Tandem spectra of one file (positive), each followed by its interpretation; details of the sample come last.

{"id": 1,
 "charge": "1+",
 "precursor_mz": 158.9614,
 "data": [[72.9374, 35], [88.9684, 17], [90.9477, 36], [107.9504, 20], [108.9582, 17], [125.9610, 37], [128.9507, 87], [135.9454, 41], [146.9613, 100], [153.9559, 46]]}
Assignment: Likely inorganic or metal-containing ion. Eluted at 431 s.

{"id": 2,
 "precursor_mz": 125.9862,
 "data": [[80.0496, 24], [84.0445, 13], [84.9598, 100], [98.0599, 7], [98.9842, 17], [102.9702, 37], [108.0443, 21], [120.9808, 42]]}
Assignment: Probably not a sample metabolite as such: calcium adduct ion, CaC3H4NO2+. Eluted at 432 s.

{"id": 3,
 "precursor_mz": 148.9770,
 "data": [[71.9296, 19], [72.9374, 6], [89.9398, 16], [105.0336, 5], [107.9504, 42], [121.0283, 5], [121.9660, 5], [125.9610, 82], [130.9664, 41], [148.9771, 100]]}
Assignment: Probably not a sample metabolite as such: iron adduct ion, FeC2H7NO3+. Eluted at 434 s.

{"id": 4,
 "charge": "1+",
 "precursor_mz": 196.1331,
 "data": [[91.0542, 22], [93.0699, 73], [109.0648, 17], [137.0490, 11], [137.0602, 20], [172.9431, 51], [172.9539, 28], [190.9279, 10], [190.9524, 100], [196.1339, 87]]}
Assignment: Composition C11H18NO2+; not identified further. Eluted at 436 s.

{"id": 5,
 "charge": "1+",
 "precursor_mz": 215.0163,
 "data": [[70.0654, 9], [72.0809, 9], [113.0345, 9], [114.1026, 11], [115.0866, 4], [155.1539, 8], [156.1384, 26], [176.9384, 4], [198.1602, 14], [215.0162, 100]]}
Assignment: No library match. Formula: undetermined. Eluted at 440 s.

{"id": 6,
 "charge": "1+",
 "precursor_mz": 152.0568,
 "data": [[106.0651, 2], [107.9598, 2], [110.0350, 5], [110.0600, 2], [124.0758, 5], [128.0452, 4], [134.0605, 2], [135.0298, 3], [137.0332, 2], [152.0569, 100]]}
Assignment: Composition C5H6N5O+; not identified further. Eluted at 441 s.

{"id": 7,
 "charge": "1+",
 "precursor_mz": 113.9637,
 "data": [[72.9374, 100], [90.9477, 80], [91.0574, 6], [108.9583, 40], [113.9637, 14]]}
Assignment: Probably not a sample metabolite as such: iron adduct ion, FeC2H4NO+. Eluted at 441 s.

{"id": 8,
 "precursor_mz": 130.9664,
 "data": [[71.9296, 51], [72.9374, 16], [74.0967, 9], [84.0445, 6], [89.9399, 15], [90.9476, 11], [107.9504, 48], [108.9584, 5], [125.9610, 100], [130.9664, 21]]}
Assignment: Likely inorganic or metal-containing ion. Eluted at 442 s.

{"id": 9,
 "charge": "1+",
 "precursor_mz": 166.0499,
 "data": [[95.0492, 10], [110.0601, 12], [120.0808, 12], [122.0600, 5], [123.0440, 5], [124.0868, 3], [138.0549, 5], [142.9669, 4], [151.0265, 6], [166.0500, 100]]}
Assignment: Likely formula C8H7NO3 ([M+H]+, ion C8H8NO3+). Eluted at 443 s.
Peak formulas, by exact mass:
- 166.0500 C8H8NO3+ precursor
- 151.0265 C7H5NO3+•
- 138.0549 C7H8NO2+ (loss of CO)
- 123.0440 C7H7O2+ (loss of HNCO)
- 122.0600 C7H8NO+ (loss of CO2)
- 110.0601 C6H8NO+ (loss of C2O2)
- 95.0492 C6H7O+ (loss of C2HNO2)
Structure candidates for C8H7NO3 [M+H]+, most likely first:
- Coixol, COc1ccc2nc(O)oc2c1: 0.45
- 5-methoxy-3H-1,3-benzoxazol-2-one, COc1ccc2oc(=O)[nH]c2c1: 0.11
- none of these: 0.44

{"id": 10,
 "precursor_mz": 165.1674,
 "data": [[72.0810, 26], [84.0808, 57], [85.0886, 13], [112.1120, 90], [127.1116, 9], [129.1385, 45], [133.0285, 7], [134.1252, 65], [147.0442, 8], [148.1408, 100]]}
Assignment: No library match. Formula: undetermined. Mass differences fit NH3 to 148.1408, CH5N to 134.1252. Eluted at 447 s.

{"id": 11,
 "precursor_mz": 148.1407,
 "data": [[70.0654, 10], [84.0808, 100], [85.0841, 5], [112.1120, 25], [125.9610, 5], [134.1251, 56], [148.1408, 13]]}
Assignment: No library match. Formula: undetermined. Eluted at 448 s.

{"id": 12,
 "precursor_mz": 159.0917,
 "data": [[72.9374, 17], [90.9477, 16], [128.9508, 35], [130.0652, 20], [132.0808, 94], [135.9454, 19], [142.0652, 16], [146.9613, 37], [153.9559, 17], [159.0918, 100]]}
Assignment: Composition C10H11N2+; not identified further. Eluted at 449 s.

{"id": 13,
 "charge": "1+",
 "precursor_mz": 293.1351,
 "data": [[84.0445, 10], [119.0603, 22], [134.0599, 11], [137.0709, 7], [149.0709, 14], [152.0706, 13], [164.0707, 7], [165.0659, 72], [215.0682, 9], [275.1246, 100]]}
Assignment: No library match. Formula: undetermined. Mass differences fit H2O to 275.1246. Small ions: 84.0445 C4H6NO+. Eluted at 449 s.

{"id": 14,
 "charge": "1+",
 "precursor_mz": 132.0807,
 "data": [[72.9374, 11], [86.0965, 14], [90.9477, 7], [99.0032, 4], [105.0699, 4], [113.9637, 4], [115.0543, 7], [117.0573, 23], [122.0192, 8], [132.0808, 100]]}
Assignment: Composition C9H10N+; not identified further. Eluted at 450 s.

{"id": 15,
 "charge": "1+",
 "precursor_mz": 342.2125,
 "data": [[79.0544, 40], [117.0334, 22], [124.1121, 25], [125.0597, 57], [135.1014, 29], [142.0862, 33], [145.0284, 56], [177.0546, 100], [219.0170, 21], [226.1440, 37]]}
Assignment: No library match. Formula: undetermined. Small ions: 142.0862 C7H12NO2+, 135.1014 C6H15O3+, 125.0597 C7H9O2+, 124.1121 C8H14N+, 79.0544 C6H7+. Eluted at 451 s.

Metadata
Species: Solanum lycopersicum
MS platform: Q Exactive
This injection: method: Scherzo column, positive ESI, Q Exactive; time: 3 days post planting; extract: methanol-water (1:1); material: Seedling
Data set: Tomato Endophyte Positive Mode
Tags: Tomato, Endophyte
Accession: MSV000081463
